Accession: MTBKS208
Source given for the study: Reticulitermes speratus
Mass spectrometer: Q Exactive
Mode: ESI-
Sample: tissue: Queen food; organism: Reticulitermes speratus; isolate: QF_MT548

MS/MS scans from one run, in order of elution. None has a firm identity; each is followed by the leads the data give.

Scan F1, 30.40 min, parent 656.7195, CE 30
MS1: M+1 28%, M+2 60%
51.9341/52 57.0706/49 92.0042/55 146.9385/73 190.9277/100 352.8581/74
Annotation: Likely inorganic or metal-containing ion. Estimated probability 0.65.

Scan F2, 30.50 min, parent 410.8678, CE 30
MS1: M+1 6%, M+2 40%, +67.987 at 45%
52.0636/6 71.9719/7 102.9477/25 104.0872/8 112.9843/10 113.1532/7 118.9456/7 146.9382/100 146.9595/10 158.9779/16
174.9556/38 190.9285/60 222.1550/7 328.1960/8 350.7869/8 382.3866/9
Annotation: Likely inorganic or metal-containing ion. Estimated probability 0.80.

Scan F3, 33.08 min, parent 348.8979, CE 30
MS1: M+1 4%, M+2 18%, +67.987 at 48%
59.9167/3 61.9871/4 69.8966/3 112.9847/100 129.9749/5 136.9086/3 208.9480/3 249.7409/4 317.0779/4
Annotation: Likely inorganic or metal-containing ion. Estimated probability 0.80.

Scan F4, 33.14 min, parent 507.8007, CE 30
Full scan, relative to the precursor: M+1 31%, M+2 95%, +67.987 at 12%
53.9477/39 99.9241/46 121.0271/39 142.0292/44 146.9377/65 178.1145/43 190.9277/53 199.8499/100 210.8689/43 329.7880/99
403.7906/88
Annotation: Likely inorganic or metal-containing ion. Estimated probability 0.65.

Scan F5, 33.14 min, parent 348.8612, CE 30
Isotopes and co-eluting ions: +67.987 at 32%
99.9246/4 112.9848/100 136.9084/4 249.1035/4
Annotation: Likely inorganic or metal-containing ion. Estimated probability 0.65.

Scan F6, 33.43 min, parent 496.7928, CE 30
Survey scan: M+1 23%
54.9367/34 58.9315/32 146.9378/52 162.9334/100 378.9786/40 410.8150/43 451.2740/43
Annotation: Likely inorganic or metal-containing ion. Estimated probability 0.65.

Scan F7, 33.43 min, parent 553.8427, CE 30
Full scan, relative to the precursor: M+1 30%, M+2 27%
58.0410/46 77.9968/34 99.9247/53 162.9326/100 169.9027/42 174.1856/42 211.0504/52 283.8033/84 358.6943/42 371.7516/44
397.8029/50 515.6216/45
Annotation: Likely inorganic or metal-containing ion. Estimated probability 0.65.

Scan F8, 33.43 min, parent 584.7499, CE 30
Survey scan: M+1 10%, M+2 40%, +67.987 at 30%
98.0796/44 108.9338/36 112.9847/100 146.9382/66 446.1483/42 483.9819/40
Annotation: Likely inorganic or metal-containing ion. Estimated probability 0.65.
